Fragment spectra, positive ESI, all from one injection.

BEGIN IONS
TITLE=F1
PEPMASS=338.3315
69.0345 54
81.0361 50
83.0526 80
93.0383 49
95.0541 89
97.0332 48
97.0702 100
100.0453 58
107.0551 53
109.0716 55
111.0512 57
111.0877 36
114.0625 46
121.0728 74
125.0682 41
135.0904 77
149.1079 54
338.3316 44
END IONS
Formula: undetermined. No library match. It comes off at 405 s.

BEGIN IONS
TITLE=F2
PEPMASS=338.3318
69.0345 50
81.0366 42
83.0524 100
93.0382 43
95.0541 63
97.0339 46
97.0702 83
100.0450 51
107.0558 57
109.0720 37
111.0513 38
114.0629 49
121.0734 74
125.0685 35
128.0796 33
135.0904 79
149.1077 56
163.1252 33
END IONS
Formula: undetermined. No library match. It comes off at 408 s.

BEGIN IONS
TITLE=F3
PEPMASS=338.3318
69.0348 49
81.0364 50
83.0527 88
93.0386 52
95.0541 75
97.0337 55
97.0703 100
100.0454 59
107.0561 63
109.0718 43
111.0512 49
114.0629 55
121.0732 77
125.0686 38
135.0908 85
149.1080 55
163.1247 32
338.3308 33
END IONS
Formula: undetermined. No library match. It comes off at 410 s.

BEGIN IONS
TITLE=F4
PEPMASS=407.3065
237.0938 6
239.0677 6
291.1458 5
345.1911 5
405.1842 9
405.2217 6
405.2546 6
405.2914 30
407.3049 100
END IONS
Ranked ion formulas (unconfirmed): C27H39N2O+, score 0.10. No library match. It comes off at 410 s.

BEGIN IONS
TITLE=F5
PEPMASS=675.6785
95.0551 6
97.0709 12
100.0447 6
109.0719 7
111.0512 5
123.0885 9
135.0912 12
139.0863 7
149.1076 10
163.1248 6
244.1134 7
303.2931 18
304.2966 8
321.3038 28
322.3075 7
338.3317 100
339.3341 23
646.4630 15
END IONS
Low-mass fragments fit 149.1076 C9H13N2+, 139.0863 C7H11N2O+, 135.0912 C8H11N2+. Formula: undetermined. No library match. It comes off at 411 s.

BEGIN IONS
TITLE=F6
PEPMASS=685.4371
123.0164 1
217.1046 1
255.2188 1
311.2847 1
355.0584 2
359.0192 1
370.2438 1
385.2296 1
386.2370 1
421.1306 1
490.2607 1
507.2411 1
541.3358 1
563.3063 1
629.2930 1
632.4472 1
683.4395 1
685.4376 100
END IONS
Composition C42H63NaO4P+; not identified further. This ion alone may not settle the call. It comes off at 414 s.

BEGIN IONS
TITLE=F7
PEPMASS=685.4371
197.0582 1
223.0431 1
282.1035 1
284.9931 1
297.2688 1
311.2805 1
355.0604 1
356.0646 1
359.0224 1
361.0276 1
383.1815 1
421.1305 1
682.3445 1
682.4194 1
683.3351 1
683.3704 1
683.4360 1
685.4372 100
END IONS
Composition C42H63NaO4P+; not identified further. This ion alone may not settle the call. It comes off at 416 s.

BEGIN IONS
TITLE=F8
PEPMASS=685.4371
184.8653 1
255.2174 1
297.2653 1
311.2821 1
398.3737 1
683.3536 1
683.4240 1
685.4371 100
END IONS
Composition C42H63NaO4P+; not identified further. This ion alone may not settle the call. It comes off at 417 s.

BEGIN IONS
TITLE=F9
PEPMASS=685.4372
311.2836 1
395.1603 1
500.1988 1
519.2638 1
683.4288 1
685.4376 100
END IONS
Composition C42H63NaO4P+; not identified further. This ion alone may not settle the call. It comes off at 418 s.

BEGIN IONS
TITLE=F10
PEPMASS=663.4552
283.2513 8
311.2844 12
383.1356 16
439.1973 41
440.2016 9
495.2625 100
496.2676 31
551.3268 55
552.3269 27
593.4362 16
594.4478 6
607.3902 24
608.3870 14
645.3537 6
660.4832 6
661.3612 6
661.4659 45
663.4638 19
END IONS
Composition C42H64O4P+; not identified further. This scan alone may not settle the call. It comes off at 440 s.

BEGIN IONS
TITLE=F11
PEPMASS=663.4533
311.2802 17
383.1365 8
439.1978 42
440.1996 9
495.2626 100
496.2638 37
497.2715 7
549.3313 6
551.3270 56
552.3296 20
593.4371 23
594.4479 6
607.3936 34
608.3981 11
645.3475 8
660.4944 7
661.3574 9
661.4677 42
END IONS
Composition C42H64O4P+; not identified further. This scan alone may not settle the call. It comes off at 441 s.

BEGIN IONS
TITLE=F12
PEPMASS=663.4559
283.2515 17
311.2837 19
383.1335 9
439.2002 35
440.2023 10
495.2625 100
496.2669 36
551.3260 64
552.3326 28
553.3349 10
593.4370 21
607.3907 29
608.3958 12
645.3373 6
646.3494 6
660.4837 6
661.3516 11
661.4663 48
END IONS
Composition C42H64O4P+; not identified further. This scan alone may not settle the call. It comes off at 443 s.

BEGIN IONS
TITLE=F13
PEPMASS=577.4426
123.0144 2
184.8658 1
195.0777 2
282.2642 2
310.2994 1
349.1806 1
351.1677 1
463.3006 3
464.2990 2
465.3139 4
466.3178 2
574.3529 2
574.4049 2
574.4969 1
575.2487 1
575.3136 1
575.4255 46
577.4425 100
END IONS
Ranked ion formulas (unconfirmed): C42H57O+, score 0.08. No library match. It comes off at 449 s.

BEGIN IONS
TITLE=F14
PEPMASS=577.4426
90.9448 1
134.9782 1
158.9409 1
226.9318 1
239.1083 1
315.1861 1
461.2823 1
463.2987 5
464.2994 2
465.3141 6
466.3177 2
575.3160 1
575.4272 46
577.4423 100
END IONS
Ranked ion formulas (unconfirmed): C30H61N2O8+, score 0.09. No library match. It comes off at 452 s.

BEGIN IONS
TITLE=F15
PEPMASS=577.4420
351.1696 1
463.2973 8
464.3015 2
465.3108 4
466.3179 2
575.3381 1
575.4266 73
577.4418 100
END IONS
Ranked ion formulas (unconfirmed): C42H57O+, score 0.35. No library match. It comes off at 455 s.

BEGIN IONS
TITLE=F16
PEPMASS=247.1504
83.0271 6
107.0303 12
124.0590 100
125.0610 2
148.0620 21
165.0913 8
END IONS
Formula: undetermined. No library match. It comes off at 456 s.

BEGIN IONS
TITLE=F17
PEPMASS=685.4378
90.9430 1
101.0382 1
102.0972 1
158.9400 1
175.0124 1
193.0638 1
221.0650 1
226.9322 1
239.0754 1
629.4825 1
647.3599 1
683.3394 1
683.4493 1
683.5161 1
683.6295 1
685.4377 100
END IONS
Composition C42H63NaO4P+; not identified further. This ion alone may not settle the call. It comes off at 473 s.

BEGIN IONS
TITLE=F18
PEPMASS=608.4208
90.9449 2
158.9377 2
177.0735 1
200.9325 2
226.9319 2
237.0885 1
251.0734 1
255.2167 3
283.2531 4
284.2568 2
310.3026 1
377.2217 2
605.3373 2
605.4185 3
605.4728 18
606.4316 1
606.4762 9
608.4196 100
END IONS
Ion formula probably C31H64NO6P2+. This scan alone may not settle the call. It comes off at 474 s.

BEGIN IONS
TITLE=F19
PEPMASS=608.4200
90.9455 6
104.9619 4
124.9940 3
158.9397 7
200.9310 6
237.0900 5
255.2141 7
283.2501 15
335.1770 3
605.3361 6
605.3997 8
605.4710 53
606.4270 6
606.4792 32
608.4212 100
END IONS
Ion formula probably C31H64NO6P2+. This scan alone may not settle the call. It comes off at 477 s.

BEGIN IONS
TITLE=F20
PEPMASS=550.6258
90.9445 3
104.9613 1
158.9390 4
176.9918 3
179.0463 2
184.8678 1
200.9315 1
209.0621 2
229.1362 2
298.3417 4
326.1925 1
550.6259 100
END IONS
Likely inorganic or metal-containing ion. This scan alone may not settle the call. It comes off at 491 s.

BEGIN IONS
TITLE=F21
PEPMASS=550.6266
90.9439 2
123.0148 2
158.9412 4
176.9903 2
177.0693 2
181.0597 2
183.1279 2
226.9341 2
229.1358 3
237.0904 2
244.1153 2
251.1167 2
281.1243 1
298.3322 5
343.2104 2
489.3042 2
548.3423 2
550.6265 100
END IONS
Likely inorganic or metal-containing ion. This scan alone may not settle the call. It comes off at 492 s.

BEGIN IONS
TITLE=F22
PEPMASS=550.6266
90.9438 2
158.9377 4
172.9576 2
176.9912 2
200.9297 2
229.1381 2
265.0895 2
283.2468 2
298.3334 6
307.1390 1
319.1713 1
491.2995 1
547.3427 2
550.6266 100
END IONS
Likely inorganic or metal-containing ion. This scan alone may not settle the call. It comes off at 494 s.

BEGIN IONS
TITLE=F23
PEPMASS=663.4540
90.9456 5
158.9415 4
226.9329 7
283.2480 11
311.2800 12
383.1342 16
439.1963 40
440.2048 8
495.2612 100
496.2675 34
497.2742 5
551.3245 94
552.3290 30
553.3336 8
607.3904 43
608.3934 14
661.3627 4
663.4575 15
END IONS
Composition C42H64O4P+; not identified further. This scan alone may not settle the call. It comes off at 502 s.

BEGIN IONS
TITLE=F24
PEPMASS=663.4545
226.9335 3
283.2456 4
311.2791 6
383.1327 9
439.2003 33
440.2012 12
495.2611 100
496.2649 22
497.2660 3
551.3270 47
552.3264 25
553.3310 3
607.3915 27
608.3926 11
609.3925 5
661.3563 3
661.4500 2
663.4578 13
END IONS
Composition C42H64O4P+; not identified further. This scan alone may not settle the call. It comes off at 503 s.

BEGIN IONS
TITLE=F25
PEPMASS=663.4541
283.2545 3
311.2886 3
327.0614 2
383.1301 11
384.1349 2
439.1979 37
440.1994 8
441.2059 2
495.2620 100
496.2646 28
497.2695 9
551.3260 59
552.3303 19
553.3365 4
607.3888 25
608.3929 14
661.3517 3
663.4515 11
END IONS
Composition C42H64O4P+; not identified further. This scan alone may not settle the call. It comes off at 504 s.

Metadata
Study organism: Skin microbe isolates
Acquired on: impact HD
Preparation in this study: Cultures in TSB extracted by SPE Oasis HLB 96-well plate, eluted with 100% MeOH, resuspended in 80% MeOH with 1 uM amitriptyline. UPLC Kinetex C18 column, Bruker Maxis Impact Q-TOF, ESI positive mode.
Setting: human skin isolate
Medium: TSB
Material: culture extract of skin isolate
Extract: SPE HLB, 100% MeOH elution
Project: Human Skin Microbiome Isolates
MassIVE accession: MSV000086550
